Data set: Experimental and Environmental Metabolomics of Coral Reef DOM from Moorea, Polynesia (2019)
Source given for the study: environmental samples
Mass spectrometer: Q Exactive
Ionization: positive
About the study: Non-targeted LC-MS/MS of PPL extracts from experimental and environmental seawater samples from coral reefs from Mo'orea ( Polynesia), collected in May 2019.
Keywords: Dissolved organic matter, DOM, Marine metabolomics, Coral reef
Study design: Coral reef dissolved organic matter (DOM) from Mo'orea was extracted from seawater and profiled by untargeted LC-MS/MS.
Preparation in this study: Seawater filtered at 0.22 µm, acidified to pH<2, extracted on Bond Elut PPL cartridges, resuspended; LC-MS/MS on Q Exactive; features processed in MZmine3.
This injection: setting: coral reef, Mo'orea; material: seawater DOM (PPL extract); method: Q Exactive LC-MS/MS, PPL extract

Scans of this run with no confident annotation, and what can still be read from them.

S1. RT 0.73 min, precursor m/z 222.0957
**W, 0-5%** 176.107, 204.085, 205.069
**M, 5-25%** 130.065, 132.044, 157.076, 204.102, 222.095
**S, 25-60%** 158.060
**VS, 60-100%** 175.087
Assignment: C11H13N2O3+; most likely C11H12N2O3 as [M+H]+. No structure assigned. The selected precursor is its M+1 isotope peak. Estimated probability 0.74.

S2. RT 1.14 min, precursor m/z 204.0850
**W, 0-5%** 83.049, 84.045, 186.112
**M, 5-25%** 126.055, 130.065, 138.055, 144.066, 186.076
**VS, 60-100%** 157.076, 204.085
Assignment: By mass alone: 144.066 C6H10NO3+, 130.065 C9H8N+, 126.055 C6H8NO2+. Possible markers: 130.065 (indole methylene).

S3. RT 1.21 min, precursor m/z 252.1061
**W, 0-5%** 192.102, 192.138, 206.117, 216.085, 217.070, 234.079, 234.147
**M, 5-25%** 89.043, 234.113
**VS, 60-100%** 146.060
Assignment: Tentative composition C12H15N2O4+. The selected precursor is its M+1 isotope peak. Estimated probability 0.76.

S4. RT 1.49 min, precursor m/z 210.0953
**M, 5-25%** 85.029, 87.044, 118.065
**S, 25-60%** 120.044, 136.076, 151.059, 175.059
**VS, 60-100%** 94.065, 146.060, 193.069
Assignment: [M+H]+ of C10H12N2O3, probably Kynurenine, Nc1ccccc1C(=O)CC(N)C(=O)O. The selected precursor is its M+1 isotope peak. Estimated probability 0.89.

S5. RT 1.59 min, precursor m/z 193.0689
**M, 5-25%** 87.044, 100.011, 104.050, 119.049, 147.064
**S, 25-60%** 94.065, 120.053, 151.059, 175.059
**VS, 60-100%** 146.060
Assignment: C10H10NO3+; most likely C10H9NO3 as [M+H]+. No structure assigned. The selected precursor is its M+1 isotope peak. Estimated probability 0.81.

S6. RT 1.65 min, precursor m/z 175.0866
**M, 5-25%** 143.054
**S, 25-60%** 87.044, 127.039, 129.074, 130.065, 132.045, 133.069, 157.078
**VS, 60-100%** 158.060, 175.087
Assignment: The ion is C10H11N2O+. A better scan would help confirm this.

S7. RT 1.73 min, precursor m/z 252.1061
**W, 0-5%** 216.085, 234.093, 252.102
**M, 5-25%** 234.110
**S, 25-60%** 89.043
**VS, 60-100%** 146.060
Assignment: Tentative composition C12H15N2O4+. The selected precursor is its M+1 isotope peak. Estimated probability 0.78.

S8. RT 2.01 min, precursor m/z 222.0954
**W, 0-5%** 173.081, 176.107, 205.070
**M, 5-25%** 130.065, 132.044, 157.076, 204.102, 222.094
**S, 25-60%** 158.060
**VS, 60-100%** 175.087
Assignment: Tentatively Oxindolylalanine, NC(CC1C(=O)Nc2ccccc21)C(=O)O (C11H12N2O3, [M+H]+). The selected precursor is its M+1 isotope peak. Estimated probability 0.57.

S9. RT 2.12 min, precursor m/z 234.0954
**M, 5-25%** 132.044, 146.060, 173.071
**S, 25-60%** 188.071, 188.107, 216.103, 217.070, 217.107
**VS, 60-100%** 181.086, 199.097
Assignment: Losses from the precursor: NH3 to 217.070.

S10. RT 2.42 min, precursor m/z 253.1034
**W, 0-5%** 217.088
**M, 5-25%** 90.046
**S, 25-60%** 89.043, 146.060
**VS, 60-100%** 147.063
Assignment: Reads as siloxane background ion. Estimated probability 0.95.

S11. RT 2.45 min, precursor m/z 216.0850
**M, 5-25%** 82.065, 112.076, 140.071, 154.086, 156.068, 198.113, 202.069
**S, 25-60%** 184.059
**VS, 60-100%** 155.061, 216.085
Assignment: Losses from the precursor: CH4O to 184.059. By mass alone: 154.086 C8H12NO2+, 140.071 C7H10NO2+, 112.076 C6H10NO+, 82.065 C5H8N+.

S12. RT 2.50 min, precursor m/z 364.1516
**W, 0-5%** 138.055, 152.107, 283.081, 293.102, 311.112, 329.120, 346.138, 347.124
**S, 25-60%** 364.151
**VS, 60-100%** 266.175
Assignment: Losses from the precursor: H3PO4 to 266.175. Tentative formulas, best first: C15H27NO7P+ (79% of fragment height).

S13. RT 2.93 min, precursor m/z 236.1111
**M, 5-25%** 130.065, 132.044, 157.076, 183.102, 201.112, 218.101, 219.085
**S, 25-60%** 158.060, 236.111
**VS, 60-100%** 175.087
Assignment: C12H15N2O3+; most likely C12H14N2O3 as [M+H]+. No structure assigned. The selected precursor is its M+1 isotope peak. Estimated probability 0.86.

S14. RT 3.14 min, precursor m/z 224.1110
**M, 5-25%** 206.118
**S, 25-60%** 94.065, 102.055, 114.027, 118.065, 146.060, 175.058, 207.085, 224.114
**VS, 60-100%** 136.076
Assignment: Losses from the precursor: NH3 to 207.085. By mass alone: 136.076 C8H10NO+, 118.065 C8H8N+, 102.055 C4H8NO2+, 94.065 C6H8N+. Possible markers: 136.076 (tyrosine immonium).

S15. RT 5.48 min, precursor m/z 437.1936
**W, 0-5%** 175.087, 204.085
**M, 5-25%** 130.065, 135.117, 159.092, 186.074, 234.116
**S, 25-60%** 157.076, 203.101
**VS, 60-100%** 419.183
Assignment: Losses from the precursor: H2O to 419.183. Tentative formulas, best first: C22H25N6O4+ (100% of fragment height). Top candidate: [M+H]+ of C22H24N6O4. Under C22H25N6O4+: assigned ions: 419.183 C22H23N6O3+, 175.087 C10H11N2O+, 159.092 C10H11N2+, 157.076 C10H9N2+, 135.117 C10H15+, 130.065 C9H8N+.

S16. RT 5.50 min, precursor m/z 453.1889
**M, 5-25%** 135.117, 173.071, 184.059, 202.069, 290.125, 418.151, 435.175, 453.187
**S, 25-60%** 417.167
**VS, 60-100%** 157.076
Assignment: Losses from the precursor: 2 H2O to 417.167. By mass alone: 157.076 C10H9N2+, 135.117 C10H15+. Tentative formulas, best first: C22H25N6O5+ (89% of fragment height).

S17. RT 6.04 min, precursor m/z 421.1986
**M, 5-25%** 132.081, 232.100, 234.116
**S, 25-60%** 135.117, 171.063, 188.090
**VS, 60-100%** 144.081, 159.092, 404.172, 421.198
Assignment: Losses from the precursor: NH3 to 404.172. Tentative formulas, best first: C22H25N6O3+ (94% of fragment height). Top candidate: [M+H]+ of C22H24N6O3. Under C22H25N6O3+: assigned ions: 404.172 C22H22N5O3+, 159.092 C10H11N2+, 144.081 C10H10N+, 135.117 C10H15+, 132.081 C9H10N+.

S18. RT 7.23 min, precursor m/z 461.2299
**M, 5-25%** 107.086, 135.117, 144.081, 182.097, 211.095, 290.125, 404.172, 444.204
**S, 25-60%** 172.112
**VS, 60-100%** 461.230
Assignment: Losses from the precursor: NH3 to 444.204. By mass alone: 172.112 C12H14N+, 144.081 C10H10N+, 135.117 C10H15+, 107.086 C8H11+.

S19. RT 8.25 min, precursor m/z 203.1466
**W, 0-5%** 81.070 [C6H9+], 101.042 [C5H9S+], 105.037 [C4H9OS+ (loss of C7H14)]
**M, 5-25%** 77.006 [C2H5OS+], 83.086 [C6H11+], 91.021 [C3H7OS+], 95.086 [C7H11+], 97.101 [C7H13+], 119.053 [C5H11OS+ (loss of C6H12)]
**VS, 60-100%** 203.147 [precursor]
Assignment: C11H23OS+; most likely C11H22OS as [M+H]+. No structure assigned. Estimated probability 0.73.

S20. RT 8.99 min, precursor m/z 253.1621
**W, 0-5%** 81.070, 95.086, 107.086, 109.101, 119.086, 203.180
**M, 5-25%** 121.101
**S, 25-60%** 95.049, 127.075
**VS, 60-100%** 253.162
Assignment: By mass alone: 121.101 C9H13+, 119.086 C9H11+, 109.101 C8H13+, 107.086 C8H11+, 95.086 C7H11+, 95.049 C6H7O+, 81.070 C6H9+.

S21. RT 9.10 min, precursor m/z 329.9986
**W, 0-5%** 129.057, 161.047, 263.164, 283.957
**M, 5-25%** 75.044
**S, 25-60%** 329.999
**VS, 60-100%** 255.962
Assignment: By mass alone: 75.044 C3H7O2+. Tentative formulas, best first: C9H10NNaO9P+ (81% of fragment height); C16H9ClNO3S+ (81% of fragment height).

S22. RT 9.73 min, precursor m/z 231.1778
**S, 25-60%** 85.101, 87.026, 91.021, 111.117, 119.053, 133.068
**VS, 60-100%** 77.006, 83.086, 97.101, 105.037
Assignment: Tentative formulas, best first: C13H27OS+ (97% of fragment height). Top candidate: [M+H]+ of C13H26OS. Under C13H27OS+: peaks explained: 133.068 C6H13OS+, 119.053 C5H11OS+, 111.117 C8H15+, 105.037 C4H9OS+, 97.101 C7H13+, 91.021 C3H7OS+, 87.026 C4H7S+, 85.101 C6H13+, 83.086 C6H11+, 77.006 C2H5OS+.

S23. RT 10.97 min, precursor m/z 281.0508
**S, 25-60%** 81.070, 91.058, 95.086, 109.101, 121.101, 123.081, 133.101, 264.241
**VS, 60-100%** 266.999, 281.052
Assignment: Not annotated.

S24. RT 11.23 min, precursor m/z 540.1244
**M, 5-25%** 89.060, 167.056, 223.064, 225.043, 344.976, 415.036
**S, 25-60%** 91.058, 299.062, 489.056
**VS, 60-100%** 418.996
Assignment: Reads as siloxane background ion. Estimated probability 0.95.

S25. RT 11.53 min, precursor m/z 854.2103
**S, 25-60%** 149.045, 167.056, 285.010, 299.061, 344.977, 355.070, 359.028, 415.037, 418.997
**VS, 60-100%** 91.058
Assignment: Reads as siloxane background ion. Estimated probability 0.95.

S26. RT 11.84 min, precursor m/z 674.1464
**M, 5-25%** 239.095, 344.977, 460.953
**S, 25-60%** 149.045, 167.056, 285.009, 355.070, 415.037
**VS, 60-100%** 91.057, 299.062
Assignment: Reads as siloxane background ion. Estimated probability 0.95.

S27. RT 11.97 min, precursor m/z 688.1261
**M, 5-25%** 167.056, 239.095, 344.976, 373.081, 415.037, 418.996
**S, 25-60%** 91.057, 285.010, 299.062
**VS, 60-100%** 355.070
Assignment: Reads as siloxane background ion. Estimated probability 0.95.

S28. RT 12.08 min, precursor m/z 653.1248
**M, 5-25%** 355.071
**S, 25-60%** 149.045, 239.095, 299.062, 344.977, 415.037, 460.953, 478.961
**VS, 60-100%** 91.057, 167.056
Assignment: Reads as siloxane background ion. Estimated probability 0.95.

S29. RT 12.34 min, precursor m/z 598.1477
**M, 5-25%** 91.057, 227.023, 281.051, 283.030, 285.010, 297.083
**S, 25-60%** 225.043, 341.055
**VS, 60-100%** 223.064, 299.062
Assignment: Reads as siloxane background ion. Estimated probability 0.95.

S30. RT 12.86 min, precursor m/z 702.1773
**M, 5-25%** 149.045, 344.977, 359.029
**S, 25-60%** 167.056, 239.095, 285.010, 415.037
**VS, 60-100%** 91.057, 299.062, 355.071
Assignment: Reads as siloxane background ion. Estimated probability 0.95.
